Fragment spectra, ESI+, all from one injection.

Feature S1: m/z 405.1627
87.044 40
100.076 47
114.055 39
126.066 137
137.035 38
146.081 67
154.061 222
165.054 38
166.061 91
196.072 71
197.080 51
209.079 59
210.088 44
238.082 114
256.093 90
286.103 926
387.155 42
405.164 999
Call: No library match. No confident formula. By mass alone: 154.061 C6H8N3O2+, 146.081 C6H12NO3+, 126.066 C5H8N3O+, 100.076 C5H10NO+. tR 3.0 min.

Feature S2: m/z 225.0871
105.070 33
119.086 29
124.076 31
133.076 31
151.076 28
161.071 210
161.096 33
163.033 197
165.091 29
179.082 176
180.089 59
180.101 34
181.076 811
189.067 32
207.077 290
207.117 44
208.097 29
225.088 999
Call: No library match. No confident formula. tR 3.0 min.

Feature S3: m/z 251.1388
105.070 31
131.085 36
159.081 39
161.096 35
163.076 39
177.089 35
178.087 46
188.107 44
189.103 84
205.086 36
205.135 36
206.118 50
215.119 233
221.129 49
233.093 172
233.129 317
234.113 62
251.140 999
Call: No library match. No confident formula. By mass alone: 161.096 C11H13O+, 131.085 C10H11+, 105.070 C8H9+. tR 3.0 min.

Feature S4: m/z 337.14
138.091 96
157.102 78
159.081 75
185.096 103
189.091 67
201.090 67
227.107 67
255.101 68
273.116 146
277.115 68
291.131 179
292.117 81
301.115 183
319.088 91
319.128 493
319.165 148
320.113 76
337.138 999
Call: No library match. No confident formula. By mass alone: 138.091 C8H12NO+. tR 3.0 min.

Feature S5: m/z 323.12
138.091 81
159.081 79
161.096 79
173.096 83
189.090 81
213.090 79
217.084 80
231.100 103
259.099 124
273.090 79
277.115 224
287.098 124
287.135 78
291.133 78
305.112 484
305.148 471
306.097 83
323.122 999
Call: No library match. No confident formula. By mass alone: 138.091 C8H12NO+. tR 3.1 min.

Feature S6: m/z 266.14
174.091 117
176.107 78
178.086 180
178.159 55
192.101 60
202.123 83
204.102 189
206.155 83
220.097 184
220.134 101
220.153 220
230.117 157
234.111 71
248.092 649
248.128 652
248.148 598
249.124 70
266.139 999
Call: Likely calcium adduct ion: CaC11H25NO2Na+. Estimated probability 0.53. tR 3.1 min.

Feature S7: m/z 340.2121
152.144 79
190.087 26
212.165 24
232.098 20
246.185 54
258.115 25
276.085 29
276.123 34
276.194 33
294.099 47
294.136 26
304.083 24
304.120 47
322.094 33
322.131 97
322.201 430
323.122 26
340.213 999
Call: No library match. No confident formula. By mass alone: 152.144 C10H18N+. tR 3.1 min.

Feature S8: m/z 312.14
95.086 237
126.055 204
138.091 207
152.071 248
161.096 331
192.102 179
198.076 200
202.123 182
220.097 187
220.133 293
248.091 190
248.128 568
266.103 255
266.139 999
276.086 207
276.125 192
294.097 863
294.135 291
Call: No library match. No confident formula. By mass alone: 138.091 C8H12NO+, 126.055 C6H8NO2+, 95.086 C7H11+. tR 3.1 min.

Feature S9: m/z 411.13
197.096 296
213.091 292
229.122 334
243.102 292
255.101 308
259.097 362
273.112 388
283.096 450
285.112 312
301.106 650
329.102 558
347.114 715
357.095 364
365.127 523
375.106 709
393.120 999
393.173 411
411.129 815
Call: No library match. No confident formula. tR 3.1 min.

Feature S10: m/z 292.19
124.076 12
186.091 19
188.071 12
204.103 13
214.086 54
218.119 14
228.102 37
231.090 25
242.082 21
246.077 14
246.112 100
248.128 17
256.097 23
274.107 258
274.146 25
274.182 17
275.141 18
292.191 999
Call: Likely calcium adduct ion: CaC11H30N3O3+. Estimated probability 0.53. tR 3.1 min.

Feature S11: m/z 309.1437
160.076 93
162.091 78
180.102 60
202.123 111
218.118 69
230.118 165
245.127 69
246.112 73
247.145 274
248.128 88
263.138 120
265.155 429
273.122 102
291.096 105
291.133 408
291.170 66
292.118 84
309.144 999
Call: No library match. No confident formula. tR 3.1 min.

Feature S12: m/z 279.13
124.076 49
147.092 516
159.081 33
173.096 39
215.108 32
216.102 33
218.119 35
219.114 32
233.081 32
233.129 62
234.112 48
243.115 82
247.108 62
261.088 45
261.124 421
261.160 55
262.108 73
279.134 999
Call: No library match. No confident formula. By mass alone: 124.076 C7H10NO+. tR 3.1 min.

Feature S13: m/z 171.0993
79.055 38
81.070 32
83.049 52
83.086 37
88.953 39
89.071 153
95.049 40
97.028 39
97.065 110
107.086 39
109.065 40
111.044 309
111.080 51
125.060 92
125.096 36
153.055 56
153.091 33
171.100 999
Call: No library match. No confident formula. By mass alone: 125.060 C7H9O2+, 111.044 C6H7O2+, 97.065 C6H9O+, 97.028 C5H5O2+, 95.049 C6H7O+. tR 3.1 min.

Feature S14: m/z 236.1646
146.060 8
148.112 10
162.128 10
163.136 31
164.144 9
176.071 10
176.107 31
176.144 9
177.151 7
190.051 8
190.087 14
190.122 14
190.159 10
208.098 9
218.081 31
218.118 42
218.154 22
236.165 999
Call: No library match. No confident formula. By mass alone: 164.144 C11H18N+, 162.128 C11H16N+, 148.112 C10H14N+. tR 3.1 min.

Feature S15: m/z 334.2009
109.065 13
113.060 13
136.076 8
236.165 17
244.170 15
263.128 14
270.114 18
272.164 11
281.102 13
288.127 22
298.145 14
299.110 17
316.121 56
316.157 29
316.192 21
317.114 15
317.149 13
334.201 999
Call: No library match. No confident formula. By mass alone: 136.076 C8H10NO+, 113.060 C6H9O2+, 109.065 C7H9O+. tR 3.2 min.

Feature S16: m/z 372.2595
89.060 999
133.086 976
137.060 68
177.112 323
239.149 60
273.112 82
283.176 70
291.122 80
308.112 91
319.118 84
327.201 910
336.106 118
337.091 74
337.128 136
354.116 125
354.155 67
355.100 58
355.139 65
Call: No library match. No confident formula. By mass alone: 89.060 C4H9O2+. Often a marker: 89.060 (polyethylene glycol unit); isomers are possible. tR 3.2 min.

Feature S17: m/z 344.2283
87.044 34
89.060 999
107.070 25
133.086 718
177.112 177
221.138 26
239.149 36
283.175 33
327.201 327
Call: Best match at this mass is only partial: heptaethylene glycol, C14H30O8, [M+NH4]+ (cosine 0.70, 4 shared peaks). No confident formula. By mass alone: 89.060 C4H9O2+. Often a marker: 89.060 (polyethylene glycol unit); isomers are possible. tR 3.2 min.

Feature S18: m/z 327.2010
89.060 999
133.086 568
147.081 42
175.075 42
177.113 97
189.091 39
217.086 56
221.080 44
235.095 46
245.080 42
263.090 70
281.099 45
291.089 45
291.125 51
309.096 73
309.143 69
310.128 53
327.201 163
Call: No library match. No confident formula. By mass alone: 89.060 C4H9O2+. Often a marker: 89.060 (polyethylene glycol unit); isomers are possible. tR 3.2 min.

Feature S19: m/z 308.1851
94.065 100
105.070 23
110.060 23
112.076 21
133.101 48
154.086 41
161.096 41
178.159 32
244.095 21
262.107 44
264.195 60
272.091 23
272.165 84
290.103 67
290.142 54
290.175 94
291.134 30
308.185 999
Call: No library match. No confident formula. By mass alone: 154.086 C8H12NO2+, 112.076 C6H10NO+, 110.060 C6H8NO+, 105.070 C8H9+, 94.065 C6H8N+. tR 3.2 min.

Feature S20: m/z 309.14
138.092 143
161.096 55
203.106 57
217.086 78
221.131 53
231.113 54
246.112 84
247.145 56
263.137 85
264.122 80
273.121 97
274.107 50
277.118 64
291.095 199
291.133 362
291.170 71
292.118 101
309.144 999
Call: Likely calcium adduct ion: CaC10H27N3O3S+. Estimated probability 0.60. tR 3.2 min.

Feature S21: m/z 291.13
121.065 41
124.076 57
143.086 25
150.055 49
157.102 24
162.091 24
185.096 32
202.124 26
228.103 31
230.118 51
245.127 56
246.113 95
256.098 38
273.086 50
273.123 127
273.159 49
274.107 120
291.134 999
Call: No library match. No confident formula. By mass alone: 124.076 C7H10NO+, 121.065 C8H9O+. tR 3.2 min.

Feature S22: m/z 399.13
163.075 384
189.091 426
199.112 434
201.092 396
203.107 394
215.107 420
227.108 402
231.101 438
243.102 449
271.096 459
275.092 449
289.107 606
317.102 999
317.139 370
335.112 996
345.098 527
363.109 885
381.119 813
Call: Likely calcium adduct ion: CaC15H28O8Na+. Estimated probability 0.84. tR 3.3 min.

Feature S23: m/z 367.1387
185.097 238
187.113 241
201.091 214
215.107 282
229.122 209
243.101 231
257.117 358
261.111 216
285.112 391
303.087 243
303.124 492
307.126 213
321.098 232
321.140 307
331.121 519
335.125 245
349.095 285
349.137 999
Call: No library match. No confident formula. tR 3.3 min.

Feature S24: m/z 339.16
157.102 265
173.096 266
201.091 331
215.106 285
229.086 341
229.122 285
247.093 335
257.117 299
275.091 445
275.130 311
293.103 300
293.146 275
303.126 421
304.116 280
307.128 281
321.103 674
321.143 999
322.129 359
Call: Likely calcium adduct ion: CaC18H28O2Na+. Estimated probability 0.55. tR 3.3 min.

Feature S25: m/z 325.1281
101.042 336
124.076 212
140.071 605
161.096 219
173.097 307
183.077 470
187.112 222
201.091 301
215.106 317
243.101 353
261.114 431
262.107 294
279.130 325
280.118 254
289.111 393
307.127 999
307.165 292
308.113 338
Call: Likely calcium adduct ion: CaC11H24N3O4Na+. Estimated probability 0.57. tR 3.3 min.

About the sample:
Source given for the study: environmental samples
MS platform: Q Exactive
Material: seawater dissolved organic matter
Latitude and longitude as deposited: 34.85 N, 121.48 W
Extract: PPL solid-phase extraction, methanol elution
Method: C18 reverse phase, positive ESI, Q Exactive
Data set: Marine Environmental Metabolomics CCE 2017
